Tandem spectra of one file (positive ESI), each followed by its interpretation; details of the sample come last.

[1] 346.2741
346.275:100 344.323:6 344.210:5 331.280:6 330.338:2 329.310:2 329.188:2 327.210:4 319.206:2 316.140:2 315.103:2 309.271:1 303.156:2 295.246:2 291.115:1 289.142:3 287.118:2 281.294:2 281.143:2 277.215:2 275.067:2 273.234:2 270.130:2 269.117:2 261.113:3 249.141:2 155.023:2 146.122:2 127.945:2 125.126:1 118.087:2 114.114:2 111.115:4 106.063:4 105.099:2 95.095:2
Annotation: The ion is C20H37NNaO2+. Another ion of the same compound would help confirm this. Observed at 1564 s.

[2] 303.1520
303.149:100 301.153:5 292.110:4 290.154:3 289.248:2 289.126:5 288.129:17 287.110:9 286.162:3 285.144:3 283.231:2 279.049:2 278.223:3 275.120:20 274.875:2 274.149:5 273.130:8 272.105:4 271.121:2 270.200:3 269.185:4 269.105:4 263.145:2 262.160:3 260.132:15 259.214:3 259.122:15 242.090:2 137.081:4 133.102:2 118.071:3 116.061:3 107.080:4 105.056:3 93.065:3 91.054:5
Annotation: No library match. Candidate ion formulas, none certain: C18H24O2P+ 0.21. By mass alone: 133.102 C10H13+, 105.056 C4H9O3+, 91.054 C7H7+. Possible markers: 91.054 (benzyl or tropylium). Observed at 1569 s.

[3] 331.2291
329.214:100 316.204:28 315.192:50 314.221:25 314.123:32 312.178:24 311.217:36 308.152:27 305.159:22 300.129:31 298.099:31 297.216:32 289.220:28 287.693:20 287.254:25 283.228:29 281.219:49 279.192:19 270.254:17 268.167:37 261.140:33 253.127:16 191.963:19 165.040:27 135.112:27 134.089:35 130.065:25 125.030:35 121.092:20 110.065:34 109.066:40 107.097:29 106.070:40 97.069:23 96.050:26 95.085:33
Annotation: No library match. No formula scored well. By mass alone: 130.065 C9H8N+, 109.066 C7H9O+, 95.085 C7H11+. Possible markers: 130.065 (indole methylene). Observed at 1573 s.

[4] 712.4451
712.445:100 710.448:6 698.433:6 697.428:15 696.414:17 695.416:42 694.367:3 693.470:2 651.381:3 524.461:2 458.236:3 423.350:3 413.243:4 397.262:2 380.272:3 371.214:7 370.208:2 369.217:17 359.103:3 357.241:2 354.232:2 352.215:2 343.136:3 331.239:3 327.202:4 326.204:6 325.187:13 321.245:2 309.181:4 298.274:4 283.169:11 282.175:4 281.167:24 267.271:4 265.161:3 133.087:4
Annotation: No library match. Candidate ion formulas, none certain: C34H67NO12P+ 0.39. Losses from the precursor: NH3 to 695.416. Observed at 1581 s.

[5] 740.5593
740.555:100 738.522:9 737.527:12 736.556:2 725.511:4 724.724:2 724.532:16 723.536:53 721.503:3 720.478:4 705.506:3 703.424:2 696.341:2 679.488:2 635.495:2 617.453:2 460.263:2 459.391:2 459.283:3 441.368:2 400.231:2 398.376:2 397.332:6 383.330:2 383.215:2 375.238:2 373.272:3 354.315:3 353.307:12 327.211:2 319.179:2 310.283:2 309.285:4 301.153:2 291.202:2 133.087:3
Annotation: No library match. Candidate ion formulas, none certain: C44H74N3O6+ 0.12. Observed at 1584 s.

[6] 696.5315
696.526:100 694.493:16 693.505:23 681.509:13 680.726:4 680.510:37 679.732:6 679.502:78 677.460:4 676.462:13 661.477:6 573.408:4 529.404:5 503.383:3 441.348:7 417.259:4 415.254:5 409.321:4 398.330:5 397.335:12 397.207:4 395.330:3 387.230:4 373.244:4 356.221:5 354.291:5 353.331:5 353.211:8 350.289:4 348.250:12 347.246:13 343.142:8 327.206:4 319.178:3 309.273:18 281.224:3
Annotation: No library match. Candidate ion formulas, none certain: C38H76NNaO6P+ 0.11. Losses from the precursor: NH3 to 679.502. Observed at 1591 s.

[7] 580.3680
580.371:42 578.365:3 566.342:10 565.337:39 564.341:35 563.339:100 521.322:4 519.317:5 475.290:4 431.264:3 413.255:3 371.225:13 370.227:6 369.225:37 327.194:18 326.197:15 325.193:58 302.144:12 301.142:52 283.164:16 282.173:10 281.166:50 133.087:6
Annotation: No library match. Candidate ion formulas, none certain: C27H54N3O8S+ 0.10. Losses from the precursor: NH3 to 563.339. Observed at 1600 s.

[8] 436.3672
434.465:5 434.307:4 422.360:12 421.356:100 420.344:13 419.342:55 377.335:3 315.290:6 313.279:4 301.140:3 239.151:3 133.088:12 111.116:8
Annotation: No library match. No formula scored well. By mass alone: 111.116 C8H15+. Observed at 1606 s.

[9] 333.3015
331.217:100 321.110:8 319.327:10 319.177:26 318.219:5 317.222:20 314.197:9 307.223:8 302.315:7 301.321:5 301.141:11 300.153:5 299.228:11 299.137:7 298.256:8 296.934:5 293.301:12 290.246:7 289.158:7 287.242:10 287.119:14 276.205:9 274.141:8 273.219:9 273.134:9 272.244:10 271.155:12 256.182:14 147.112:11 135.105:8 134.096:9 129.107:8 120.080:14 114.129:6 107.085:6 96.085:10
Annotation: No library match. No formula scored well. By mass alone: 114.129 C7H16N+, 107.085 C8H11+. Observed at 1608 s.

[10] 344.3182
344.318:94[C20H42NO3+ precursor] 327.311:4 326.309:15 284.265:12 283.263:72[C18H35O2+ (loss of C2H7NO)] 107.088:6 106.087:100[C4H12NO2+]
Annotation: [M+H]+ of C20H41NO3; probably N,N-bis(2-hydroxyethyl)hexadecanamide, CCCCCCCCCCCCCCCC(=O)N(CCO)CCO or a near isomer. Confidence 0.77. Observed at 1617 s.
Candidates for C20H41NO3 [M+H]+, with the chance of each: N,N-bis(2-hydroxyethyl)hexadecanamide, CCCCCCCCCCCCCCCC(=O)N(CCO)CCO (0.77); other (0.23)

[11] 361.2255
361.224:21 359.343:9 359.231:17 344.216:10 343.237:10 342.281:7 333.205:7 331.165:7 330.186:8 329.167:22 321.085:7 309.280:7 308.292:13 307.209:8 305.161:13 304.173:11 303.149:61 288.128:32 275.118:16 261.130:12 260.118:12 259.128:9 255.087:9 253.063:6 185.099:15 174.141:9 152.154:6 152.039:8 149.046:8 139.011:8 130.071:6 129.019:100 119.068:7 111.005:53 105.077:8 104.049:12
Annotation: Tentatively Tributyl citrate, CCCCOC(=O)CC(O)(CC(=O)OCCCC)C(=O)OCCCC (C18H32O7, [M+H]+). Much of the strong signal is not assigned to this ion. Observed at 1621 s.

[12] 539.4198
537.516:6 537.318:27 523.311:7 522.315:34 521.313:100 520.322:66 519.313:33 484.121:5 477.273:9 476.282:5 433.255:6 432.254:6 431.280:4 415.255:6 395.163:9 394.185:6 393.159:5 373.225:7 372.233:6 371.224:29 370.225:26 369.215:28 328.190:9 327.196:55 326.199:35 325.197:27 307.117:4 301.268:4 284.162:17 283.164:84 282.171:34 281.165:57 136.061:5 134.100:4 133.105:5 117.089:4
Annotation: The ion is C28H59O9+. Another ion of the same compound would help confirm this. Much of the strong signal is not assigned to this ion. Observed at 1625 s.

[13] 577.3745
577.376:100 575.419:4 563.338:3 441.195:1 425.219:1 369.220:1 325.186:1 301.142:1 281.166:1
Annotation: The ion is C28H58KO9+. Another ion of the same compound would help confirm this. Observed at 1626 s.

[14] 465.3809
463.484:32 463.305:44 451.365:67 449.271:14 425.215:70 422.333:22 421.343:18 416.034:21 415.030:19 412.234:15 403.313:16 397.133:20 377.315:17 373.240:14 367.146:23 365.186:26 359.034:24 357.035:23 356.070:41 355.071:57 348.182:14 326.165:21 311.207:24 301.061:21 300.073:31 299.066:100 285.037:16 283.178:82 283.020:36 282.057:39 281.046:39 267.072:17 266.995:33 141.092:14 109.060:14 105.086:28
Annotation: Best ion formula, uncertain: C25H53O7+. Another ion of the same compound would help confirm this. Much of the strong signal is not assigned to this ion. Observed at 1632 s.

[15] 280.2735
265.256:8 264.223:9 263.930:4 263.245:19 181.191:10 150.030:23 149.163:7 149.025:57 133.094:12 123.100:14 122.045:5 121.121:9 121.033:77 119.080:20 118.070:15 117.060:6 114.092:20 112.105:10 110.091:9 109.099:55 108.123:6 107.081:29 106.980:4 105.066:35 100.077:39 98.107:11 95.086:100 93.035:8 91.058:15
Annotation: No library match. No formula scored well. Losses from the precursor: NH3 to 263.245. By mass alone: 95.086 C7H11+. Observed at 1637 s.

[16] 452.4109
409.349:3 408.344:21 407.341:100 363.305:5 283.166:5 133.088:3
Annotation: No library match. Candidate ion formulas, none certain: C28H54NO3+ 0.13. Observed at 1645 s.

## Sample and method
MS platform: micrOTOF-Q II
Study design: Marine bacterial isolates were grown in A1 liquid medium and extracted with ethyl acetate for molecular networking. The runs cover different isolates plus a medium control.
Preparation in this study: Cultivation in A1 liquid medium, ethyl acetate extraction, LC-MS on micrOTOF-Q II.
Medium: A1 liquid medium
Material: culture extract
Extract: ethyl acetate
Run type: medium control
Data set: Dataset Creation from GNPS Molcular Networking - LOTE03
